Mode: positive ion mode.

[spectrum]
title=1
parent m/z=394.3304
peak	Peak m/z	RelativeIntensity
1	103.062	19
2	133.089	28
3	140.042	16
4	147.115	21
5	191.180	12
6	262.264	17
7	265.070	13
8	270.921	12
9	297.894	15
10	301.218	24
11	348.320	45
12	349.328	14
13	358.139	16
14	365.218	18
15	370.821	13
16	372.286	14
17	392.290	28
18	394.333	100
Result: Best ion formula, uncertain: C24H44NO3+. This scan alone may not settle the call. It comes off at 409 s.

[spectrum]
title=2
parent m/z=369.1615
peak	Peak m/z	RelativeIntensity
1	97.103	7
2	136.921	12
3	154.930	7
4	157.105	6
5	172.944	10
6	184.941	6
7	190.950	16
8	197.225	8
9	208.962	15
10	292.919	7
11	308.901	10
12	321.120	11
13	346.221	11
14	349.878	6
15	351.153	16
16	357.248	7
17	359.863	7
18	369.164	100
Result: Mass differences fit H2O to 351.153. Small ions: 97.103 C7H13+. It comes off at 372 s.

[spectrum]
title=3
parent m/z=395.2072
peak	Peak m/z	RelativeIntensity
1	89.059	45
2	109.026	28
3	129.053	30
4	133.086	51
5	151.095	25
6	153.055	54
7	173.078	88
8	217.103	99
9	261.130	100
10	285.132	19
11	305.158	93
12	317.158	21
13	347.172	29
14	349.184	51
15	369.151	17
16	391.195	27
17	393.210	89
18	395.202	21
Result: Mass differences fit C6H6 to 317.158. Small ions: 89.059 C4H9O2+. Commonly read as 89.059 (polyethylene glycol unit), though other structures fit. It comes off at 175 s.

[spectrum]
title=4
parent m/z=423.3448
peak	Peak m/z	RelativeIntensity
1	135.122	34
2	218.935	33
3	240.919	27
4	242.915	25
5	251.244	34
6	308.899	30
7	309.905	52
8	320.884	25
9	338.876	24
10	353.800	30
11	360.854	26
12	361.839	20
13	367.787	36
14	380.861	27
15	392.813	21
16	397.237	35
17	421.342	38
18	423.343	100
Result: Best ion formula, uncertain: C24H48NaO4+. Another ion of the same compound would help confirm this. Some main peaks are unassigned, so the spectrum may be mixed. It comes off at 521 s.

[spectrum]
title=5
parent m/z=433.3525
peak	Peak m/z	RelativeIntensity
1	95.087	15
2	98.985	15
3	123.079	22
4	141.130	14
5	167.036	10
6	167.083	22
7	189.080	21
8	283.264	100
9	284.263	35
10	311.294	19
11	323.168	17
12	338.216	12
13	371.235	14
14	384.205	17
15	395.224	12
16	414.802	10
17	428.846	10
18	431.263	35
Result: Best ion formula, uncertain: C24H49O6+. Some main peaks are unassigned, so the spectrum may be mixed. It comes off at 460 s.

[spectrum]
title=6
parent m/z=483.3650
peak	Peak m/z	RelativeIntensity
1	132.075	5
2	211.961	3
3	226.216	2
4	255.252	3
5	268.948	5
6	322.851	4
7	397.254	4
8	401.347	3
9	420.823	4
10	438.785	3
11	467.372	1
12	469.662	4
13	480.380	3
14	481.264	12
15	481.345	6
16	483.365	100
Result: Best ion formula, uncertain: C26H52NaO6+. Another ion of the same compound would help confirm this. It comes off at 486 s.

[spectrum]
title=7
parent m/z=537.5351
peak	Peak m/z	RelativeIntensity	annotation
1	80.945	3
2	127.114	5
3	210.148	3
4	281.292	9	C18H37N2+
5	282.278	100	C18H36NO+
6	283.282	23
7	283.311	4
8	294.273	3
9	299.307	19	C18H39N2O+
10	300.277	4
11	302.780	3
12	311.319	3
13	400.808	3
14	521.320	3
15	535.439	3
16	535.484	3
17	535.839	6
18	537.531	44	precursor
Result: [M+H]+ of C34H68N2O2; a weak lead is N-[2-(hexadecanoylamino)ethyl]hexadecanamide, CCCCCCCCCCCCCCCC(=O)NCCNC(=O)CCCCCCCCCCCCCCC or something close to it. Class: Fatty Acyls. This scan alone may not settle the call. (p = 0.59). It comes off at 531 s.
Structure candidates for C34H68N2O2 [M+H]+, most likely first: N-[2-(hexadecanoylamino)ethyl]hexadecanamide, CCCCCCCCCCCCCCCC(=O)NCCNC(=O)CCCCCCCCCCCCCCC 59%; something else 41%

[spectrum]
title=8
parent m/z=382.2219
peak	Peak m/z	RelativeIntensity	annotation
1	111.044	10	C6H7O2+
2	125.028	5
3	133.084	4
4	133.100	8	C10H13+
5	161.095	5	C11H13O+
6	179.106	22	C11H15O2+
7	180.111	9
8	189.087	7
9	207.100	5	C12H15O3+
10	208.134	4	C12H18NO2+
11	225.118	8
12	230.090	7
13	236.133	4
14	238.145	13	C13H20NO3+
15	239.151	6
16	358.062	4
17	364.214	10	C20H30NO5+ loss of H2O
18	382.223	100	precursor
Result: Best ion formula, uncertain: C20H32NO6+. (p = 0.83). It comes off at 248 s.

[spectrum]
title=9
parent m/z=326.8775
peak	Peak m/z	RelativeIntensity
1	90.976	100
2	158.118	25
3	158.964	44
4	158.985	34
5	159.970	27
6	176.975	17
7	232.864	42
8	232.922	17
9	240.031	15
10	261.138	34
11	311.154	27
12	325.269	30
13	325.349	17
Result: Reads as inorganic or metal-containing ion. This scan alone may not settle the call. (p = 0.72). It comes off at 575 s.

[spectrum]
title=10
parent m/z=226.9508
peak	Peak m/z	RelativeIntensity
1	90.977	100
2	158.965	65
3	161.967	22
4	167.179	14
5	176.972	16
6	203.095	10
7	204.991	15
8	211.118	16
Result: Reads as salt cluster ion (C3H3O6Na4+). This scan alone may not settle the call. (p = 0.95). It comes off at 568 s.

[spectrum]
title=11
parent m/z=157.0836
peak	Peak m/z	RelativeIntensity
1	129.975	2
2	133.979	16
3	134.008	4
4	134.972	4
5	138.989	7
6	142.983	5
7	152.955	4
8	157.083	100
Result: Reads as inorganic or metal-containing ion. This scan alone may not settle the call. (p = 0.70). It comes off at 301 s.

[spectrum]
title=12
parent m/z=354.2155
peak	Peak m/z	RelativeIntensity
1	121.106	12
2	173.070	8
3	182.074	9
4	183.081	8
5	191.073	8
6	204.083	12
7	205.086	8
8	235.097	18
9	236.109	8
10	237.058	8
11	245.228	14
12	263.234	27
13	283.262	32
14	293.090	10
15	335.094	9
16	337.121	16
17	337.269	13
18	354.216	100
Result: No confident match or formula. It comes off at 413 s.

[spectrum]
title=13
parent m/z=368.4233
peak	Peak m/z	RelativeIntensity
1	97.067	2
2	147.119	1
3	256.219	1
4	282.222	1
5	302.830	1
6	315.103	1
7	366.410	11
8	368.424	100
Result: Best ion formula, uncertain: C25H54N+. It comes off at 514 s.

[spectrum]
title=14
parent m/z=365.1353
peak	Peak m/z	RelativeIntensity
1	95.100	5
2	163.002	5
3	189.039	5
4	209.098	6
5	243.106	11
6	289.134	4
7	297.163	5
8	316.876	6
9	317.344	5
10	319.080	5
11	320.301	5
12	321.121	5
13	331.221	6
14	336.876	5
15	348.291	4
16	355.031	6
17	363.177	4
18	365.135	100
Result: Ion formula C20H22NaO5+; adduct and structure open. Another ion of the same compound would help confirm this. It comes off at 368 s.

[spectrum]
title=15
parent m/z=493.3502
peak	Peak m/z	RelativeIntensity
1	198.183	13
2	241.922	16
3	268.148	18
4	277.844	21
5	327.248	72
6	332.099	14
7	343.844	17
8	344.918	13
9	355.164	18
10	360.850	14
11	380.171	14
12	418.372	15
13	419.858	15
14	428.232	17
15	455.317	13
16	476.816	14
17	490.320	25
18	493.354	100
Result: Best ion formula, uncertain: C27H50NaO6+. It comes off at 525 s.

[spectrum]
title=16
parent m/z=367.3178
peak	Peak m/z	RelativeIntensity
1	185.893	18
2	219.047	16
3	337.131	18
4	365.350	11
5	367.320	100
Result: Best ion formula, uncertain: C21H44NaO3+. Another ion of the same compound would help confirm this. It comes off at 493 s.

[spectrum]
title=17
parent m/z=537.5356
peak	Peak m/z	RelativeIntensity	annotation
1	107.090	5
2	184.889	5
3	263.242	5
4	281.295	13	C18H37N2+
5	282.279	100	C18H36NO+
6	283.280	20
7	284.285	7
8	299.305	30	C18H39N2O+
9	300.308	7
10	300.888	5
11	310.305	6
12	321.153	7
13	424.786	4
14	444.781	5
15	470.962	4
16	490.773	6
17	535.390	12
18	537.535	45	precursor
Result: [M+H]+ of C34H68N2O2; a weak lead is N-[2-(hexadecanoylamino)ethyl]hexadecanamide, CCCCCCCCCCCCCCCC(=O)NCCNC(=O)CCCCCCCCCCCCCCC or something close to it. This scan alone may not settle the call. (p = 0.53). It comes off at 537 s.
Structure candidates for C34H68N2O2 [M+H]+, most likely first: N-[2-(hexadecanoylamino)ethyl]hexadecanamide, CCCCCCCCCCCCCCCC(=O)NCCNC(=O)CCCCCCCCCCCCCCC 53%; something else 47%

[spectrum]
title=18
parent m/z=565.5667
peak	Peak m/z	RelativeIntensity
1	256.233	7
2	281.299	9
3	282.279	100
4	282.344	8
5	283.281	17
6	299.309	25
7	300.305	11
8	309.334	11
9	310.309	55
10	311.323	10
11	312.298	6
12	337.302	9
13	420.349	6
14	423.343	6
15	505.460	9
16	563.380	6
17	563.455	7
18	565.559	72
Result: Candidate ion formulas, none certain: C36H73N2O2+ (score 0.33, explains 51%). It comes off at 523 s.

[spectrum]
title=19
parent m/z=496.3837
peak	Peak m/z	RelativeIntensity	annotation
1	101.059	7	C5H9O2+
2	144.072	7
3	161.860	7
4	177.110	10
5	187.910	8
6	215.161	7
7	227.200	100	C14H27O2+
8	228.205	13
9	286.966	9
10	289.166	8
11	293.864	7
12	309.274	8
13	311.203	7
14	319.928	13
15	428.838	7
16	487.921	11
17	493.275	8
18	496.385	22	precursor
Result: Likely CCCCCCCCCCCC(=O)OCCOCCOCCOCCOCCOCCOC or a close isomer (C25H50O8, [M+NH4]+). This scan alone may not settle the call. (p = 0.74). It comes off at 412 s.
Structure candidates for C25H50O8 [M+NH4]+, most likely first: CCCCCCCCCCCC(=O)OCCOCCOCCOCCOCCOCCOC 74%; something else 26%

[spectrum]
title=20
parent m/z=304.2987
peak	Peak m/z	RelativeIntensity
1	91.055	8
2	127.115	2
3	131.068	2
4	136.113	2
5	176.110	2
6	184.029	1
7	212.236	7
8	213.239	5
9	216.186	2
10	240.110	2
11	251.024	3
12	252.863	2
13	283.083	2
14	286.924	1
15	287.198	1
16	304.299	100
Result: Ion formula C21H38N+; adduct and structure open. It comes off at 343 s.

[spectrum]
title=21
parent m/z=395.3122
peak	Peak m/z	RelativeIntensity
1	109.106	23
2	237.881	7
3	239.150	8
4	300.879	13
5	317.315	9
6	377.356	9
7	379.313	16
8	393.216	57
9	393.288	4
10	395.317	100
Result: Best ion formula, uncertain: C24H43O4+. This scan alone may not settle the call. It comes off at 496 s.

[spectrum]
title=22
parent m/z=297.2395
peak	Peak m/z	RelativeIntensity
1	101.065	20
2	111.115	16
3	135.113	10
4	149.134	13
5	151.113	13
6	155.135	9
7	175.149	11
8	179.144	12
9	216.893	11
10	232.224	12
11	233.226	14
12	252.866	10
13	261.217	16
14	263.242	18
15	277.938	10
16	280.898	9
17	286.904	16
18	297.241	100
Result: Mass differences fit 2 H2O to 261.217. Small ions: 149.134 C11H17+, 111.115 C8H15+. It comes off at 402 s.

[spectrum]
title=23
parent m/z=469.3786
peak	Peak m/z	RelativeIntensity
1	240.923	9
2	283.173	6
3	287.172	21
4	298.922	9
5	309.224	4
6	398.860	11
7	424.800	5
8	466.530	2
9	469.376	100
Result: Best ion formula, uncertain: C26H55NaO3P+. It comes off at 576 s.

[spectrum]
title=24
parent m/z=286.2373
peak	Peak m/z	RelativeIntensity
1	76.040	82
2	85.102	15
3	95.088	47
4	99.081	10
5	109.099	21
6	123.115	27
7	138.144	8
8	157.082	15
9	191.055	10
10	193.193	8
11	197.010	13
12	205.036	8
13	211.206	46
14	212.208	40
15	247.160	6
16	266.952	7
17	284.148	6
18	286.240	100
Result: Ion formula C16H32NO3+; adduct and structure open. This scan alone may not settle the call. It comes off at 366 s.

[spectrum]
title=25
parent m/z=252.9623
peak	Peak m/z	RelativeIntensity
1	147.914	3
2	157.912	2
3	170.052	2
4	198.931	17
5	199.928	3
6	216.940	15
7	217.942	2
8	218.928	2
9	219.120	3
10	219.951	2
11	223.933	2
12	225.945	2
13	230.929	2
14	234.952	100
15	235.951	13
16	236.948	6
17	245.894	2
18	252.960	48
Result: Reads as inorganic or metal-containing ion. (p = 0.80). It comes off at 191 s.

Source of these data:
Sample origin: Homo sapiens
Instrument: maXis
Material: facial skin swab
Clinical group: healthy
Method: C18 reverse phase, ESI positive, maXis
Extract: ethanol-water 1:1
Title: Shiseido skin samples
Keywords: skin, beauty products
